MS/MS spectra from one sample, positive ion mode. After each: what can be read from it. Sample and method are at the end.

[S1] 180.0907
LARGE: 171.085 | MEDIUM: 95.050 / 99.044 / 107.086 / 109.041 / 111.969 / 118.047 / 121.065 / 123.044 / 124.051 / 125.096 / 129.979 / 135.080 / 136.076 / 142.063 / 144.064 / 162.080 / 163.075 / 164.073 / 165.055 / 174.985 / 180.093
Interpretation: Neutral losses: H2O to 162.080. Low-mass fragments fit 121.065 C8H9O+, 107.086 C8H11+. Elutes at 59 s.

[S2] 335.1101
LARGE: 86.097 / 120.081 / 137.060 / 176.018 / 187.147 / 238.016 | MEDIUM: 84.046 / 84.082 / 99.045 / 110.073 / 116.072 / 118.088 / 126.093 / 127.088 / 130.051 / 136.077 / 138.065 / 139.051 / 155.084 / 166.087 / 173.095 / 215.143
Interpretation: Low-mass fragments fit 120.081 C8H10N+, 86.097 C5H12N+. Commonly read as 120.081 (phenylalanine immonium), 86.097 (leucine or isoleucine immonium), though other structures fit. Elutes at 35 s.

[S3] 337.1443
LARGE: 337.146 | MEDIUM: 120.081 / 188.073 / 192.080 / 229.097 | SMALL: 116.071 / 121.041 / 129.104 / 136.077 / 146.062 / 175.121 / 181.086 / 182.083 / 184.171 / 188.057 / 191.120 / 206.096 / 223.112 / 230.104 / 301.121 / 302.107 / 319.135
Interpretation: Neutral losses: H2O to 319.135, H2O + NH3 to 302.107. Low-mass fragments fit 120.081 C8H10N+, 116.071 C5H10NO2+. Commonly read as 120.081 (phenylalanine immonium), though other structures fit. Elutes at 63 s.

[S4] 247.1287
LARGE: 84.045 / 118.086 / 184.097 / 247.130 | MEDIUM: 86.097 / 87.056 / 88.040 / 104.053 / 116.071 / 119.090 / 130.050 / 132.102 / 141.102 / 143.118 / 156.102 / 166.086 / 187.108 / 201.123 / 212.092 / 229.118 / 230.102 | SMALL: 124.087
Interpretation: Tentatively gamma-glutamylvaline, CC(C)C(NC(=O)CCC(N)C(=O)O)C(=O)O (C10H18N2O5, [M+H]+). Class: Carboxylic acids and derivatives. (p = 0.66). Elutes at 36 s.
Possible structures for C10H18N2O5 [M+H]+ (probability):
- gamma-glutamylvaline, CC(C)C(NC(=O)CCC(N)C(=O)O)C(=O)O 0.66
- 2-amino-5-[[(1S)-1-carboxybutyl]amino]-5-oxopentanoic acid, CCCC(NC(=O)CCC(N)C(=O)O)C(=O)O 0.08
- not listed 0.26
Fragment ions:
- 247.130 = precursor
- 230.102 = C10H16NO5+ (loss of NH3)
- 229.118 = C10H17N2O4+ (loss of H2O)
- 212.092 = C10H14NO4+ (loss of H2O + NH3)
- 201.123 = C9H17N2O3+ (loss of CH2O2)
- 187.108 = C8H15N2O3+ (loss of C2H4O2)
- 184.097 = C9H14NO3+ (loss of CH5NO2)
- 166.086 = C9H12NO2+ (loss of CH7NO3)
- 156.102 = C8H14NO2+ (loss of C2H5NO3)
- 143.118 = C7H15N2O+
- 141.102 = C7H13N2O+
- 132.102 = C6H14NO2+
- 130.050 = C5H8NO3+
- 118.086 = C5H12NO2+
- 116.071 = C5H10NO2+
- 88.040 = C3H6NO2+
- 87.056 = C3H7N2O+
- 86.097 = C5H12N+
- 84.045 = C4H6NO+

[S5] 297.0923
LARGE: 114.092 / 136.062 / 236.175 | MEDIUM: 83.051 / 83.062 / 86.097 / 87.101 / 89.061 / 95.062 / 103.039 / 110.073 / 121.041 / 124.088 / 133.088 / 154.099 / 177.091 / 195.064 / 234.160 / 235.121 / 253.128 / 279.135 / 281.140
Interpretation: Low-mass fragments fit 114.092 C6H12NO+, 103.039 C4H7O3+, 86.097 C5H12N+. Commonly read as 86.097 (leucine or isoleucine immonium), though other structures fit. Elutes at 67 s.

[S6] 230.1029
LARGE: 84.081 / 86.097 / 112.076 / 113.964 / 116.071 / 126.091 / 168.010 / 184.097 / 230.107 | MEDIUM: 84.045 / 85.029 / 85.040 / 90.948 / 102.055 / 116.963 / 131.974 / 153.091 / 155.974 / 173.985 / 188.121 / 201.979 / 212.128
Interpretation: Best ion formula, uncertain: C10H16NO5+. (p = 0.59). Elutes at 32 s.
Fragment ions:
- 184.097 = C9H14NO3+ (loss of CH2O2)
- 153.091 = C9H13O2+ (loss of CH3NO3)
- 126.091 = C7H12NO+
- 116.071 = C5H10NO2+
- 112.076 = C6H10NO+
- 102.055 = C4H8NO2+
- 86.097 = C5H12N+
- 85.029 = C4H5O2+
- 84.081 = C5H10N+
- 84.045 = C4H6NO+

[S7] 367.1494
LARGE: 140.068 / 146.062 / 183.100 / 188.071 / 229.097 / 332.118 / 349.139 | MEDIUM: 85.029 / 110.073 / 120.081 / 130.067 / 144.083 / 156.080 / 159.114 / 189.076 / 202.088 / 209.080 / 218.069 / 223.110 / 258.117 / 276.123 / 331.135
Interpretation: Likely formula C17H22N2O7 ([M+H]+, ion C17H23N2O7+). This scan alone may not settle the call. (p = 0.75). Elutes at 58 s.
Possible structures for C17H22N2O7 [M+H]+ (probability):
- 1-beta-D-Glucopyranosyl-L-tryptophan, NC(Cc1cn(C2OC(CO)C(O)C(O)C2O)c2ccccc12)C(=O)O 0.12
- not listed 0.88
Fragment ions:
- 349.139 = C17H21N2O6+ (loss of H2O)
- 276.123 = C15H18NO4+ (loss of C2H5NO3)
- 229.097 = C13H13N2O2+
- 218.069 = C11H10N2O3+•
- 188.071 = C11H10NO2+
- 120.081 = C8H10N+
- 85.029 = C4H5O2+

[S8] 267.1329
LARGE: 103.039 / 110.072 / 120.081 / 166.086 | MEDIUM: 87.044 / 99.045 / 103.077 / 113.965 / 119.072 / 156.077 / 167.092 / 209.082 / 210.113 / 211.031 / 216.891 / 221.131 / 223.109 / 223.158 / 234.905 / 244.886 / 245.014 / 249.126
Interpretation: Low-mass fragments fit 120.081 C8H10N+, 103.039 C4H7O3+, 87.044 C4H7O2+. Commonly read as 120.081 (phenylalanine immonium), though other structures fit. Elutes at 68 s.

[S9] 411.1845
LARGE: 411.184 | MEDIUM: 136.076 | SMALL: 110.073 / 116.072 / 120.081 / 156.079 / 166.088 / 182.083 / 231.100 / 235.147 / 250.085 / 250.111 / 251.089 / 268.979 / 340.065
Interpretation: Low-mass fragments fit 120.081 C8H10N+. Commonly read as 120.081 (phenylalanine immonium), though other structures fit. Ranked ion formulas (unconfirmed): C22H27N4O2S+ (74% of fragment height). Elutes at 39 s.

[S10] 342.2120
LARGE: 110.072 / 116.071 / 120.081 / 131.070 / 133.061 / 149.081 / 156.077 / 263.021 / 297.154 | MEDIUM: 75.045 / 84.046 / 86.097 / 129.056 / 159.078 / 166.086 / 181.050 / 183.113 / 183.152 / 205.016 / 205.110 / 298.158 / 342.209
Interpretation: Best ion formula, uncertain: C14H32NO8+. (p = 0.51). Elutes at 35 s.
Fragment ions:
- 342.209 = precursor
- 297.154 = C12H25O8+ (loss of C2H7N)
- 181.050 = C9H9O4+
- 166.086 = C9H12NO2+
- 149.081 = C6H13O4+
- 131.070 = C6H11O3+
- 120.081 = C8H10N+
- 116.071 = C5H10NO2+
- 86.097 = C5H12N+
- 75.045 = C3H7O2+

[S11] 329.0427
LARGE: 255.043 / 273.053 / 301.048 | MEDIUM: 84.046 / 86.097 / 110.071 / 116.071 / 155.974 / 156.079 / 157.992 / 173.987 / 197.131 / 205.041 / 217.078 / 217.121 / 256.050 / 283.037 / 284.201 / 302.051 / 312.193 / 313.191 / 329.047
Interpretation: Neutral losses: CO to 301.048, CH2O2 to 283.037, C2H2O3 to 255.043. Low-mass fragments fit 116.071 C5H10NO2+, 110.071 C5H8N3+, 86.097 C5H12N+. Commonly read as 110.071 (histidine immonium), 86.097 (leucine or isoleucine immonium), though other structures fit. Elutes at 63 s.

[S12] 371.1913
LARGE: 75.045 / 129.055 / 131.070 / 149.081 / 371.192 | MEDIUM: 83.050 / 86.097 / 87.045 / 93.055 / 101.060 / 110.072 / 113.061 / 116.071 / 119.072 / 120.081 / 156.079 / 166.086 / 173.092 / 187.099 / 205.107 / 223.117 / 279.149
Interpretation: Low-mass fragments fit 173.092 C7H13N2O3+, 120.081 C8H10N+, 116.071 C5H10NO2+, 101.060 C5H9O2+, 93.055 C3H9O3+, 87.045 C4H7O2+, 86.097 C5H12N+, 75.045 C3H7O2+. Commonly read as 120.081 (phenylalanine immonium), though other structures fit. Elutes at 37 s.

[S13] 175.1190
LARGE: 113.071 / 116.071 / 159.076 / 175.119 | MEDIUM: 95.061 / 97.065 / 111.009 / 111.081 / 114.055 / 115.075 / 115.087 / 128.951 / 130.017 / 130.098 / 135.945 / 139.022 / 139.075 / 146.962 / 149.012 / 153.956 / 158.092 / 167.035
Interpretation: Ion formula C6H15N4O2+; adduct and structure open. Elutes at 36 s.

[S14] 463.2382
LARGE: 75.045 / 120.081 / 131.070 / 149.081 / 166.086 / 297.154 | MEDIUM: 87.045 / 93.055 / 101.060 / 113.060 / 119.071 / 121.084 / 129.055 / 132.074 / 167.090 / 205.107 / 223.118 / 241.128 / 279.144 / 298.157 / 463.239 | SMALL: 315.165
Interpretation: Low-mass fragments fit 129.055 C6H9O3+, 120.081 C8H10N+, 119.071 C5H11O3+, 113.060 C6H9O2+, 101.060 C5H9O2+, 93.055 C3H9O3+, 87.045 C4H7O2+, 75.045 C3H7O2+. Commonly read as 120.081 (phenylalanine immonium), though other structures fit. Elutes at 34 s.

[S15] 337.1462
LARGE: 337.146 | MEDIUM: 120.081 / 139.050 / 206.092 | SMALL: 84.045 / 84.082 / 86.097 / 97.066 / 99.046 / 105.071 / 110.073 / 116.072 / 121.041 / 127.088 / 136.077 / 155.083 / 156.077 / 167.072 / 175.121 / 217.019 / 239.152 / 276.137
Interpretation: Low-mass fragments fit 120.081 C8H10N+, 86.097 C5H12N+. Commonly read as 120.081 (phenylalanine immonium), though other structures fit. Elutes at 42 s.

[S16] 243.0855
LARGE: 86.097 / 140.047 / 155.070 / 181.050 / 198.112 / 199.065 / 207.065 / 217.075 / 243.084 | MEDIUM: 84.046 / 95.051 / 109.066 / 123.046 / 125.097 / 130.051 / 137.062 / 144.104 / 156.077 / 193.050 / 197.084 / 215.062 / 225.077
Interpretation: Neutral losses: 2 H2O to 207.065. Elutes at 65 s.

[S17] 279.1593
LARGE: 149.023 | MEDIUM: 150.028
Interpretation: Likely formula C16H22O4 ([M+H]+, ion C16H23O4+). (p = 0.81). Elutes at 18 s.
Possible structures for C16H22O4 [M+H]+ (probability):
- Dibutyl phthalate, CCCCOC(=O)c1ccccc1C(=O)OCCCC 0.30
- Diisobutyl phthalate, CC(C)COC(=O)c1ccccc1C(=O)OCC(C)C 0.05
- Octyl hydrogen phthalate, CCCCCCCCOC(=O)c1ccccc1C(=O)O 0.04
- not listed 0.61
Fragment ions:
- 149.023 = C8H5O3+

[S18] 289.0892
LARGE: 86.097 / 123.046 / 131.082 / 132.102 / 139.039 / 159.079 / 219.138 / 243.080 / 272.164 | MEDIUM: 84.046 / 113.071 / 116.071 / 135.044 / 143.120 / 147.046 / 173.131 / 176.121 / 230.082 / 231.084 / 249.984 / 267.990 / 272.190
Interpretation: Low-mass fragments fit 131.082 C5H11N2O2+, 116.071 C5H10NO2+, 113.071 C5H9N2O+, 86.097 C5H12N+. Commonly read as 86.097 (leucine or isoleucine immonium), though other structures fit. Elutes at 51 s.

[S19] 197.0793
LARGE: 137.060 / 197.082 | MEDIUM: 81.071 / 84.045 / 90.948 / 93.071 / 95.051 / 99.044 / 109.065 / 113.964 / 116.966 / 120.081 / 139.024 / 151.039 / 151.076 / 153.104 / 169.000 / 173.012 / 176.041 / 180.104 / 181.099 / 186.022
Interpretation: Low-mass fragments fit 120.081 C8H10N+, 109.065 C7H9O+, 99.044 C5H7O2+. Commonly read as 120.081 (phenylalanine immonium), though other structures fit. Elutes at 32 s.

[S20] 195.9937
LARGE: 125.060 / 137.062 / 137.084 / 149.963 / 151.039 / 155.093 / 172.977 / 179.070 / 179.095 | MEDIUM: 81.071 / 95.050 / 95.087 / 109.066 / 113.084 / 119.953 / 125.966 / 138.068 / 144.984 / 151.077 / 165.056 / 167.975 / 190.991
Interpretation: Unassigned. Elutes at 15 s.

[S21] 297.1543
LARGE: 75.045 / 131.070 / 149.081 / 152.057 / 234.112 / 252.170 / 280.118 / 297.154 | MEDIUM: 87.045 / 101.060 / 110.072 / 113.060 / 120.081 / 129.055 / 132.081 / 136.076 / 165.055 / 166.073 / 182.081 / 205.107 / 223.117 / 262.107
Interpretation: Low-mass fragments fit 136.076 C8H10NO+, 132.081 C9H10N+, 120.081 C8H10N+, 101.060 C5H9O2+, 87.045 C4H7O2+, 75.045 C3H7O2+. Commonly read as 120.081 (phenylalanine immonium), though other structures fit. Elutes at 33 s.

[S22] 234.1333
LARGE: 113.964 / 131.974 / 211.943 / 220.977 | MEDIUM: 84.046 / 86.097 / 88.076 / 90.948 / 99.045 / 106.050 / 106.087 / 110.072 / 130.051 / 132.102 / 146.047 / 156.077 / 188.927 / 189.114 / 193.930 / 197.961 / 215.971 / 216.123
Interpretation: Best ion formula, uncertain: C10H20NO5+. Much of the strong signal is not assigned to this ion. Elutes at 32 s.

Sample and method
Organism: Homo sapiens
MS platform: Q Exactive
Preparation in this study: Swabs with prewashed 50% ethanol, data dependent MS/MS on a Q Exactive.
Sample: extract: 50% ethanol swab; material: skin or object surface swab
Title: MS Group 4 Person 4.1 through 4.4
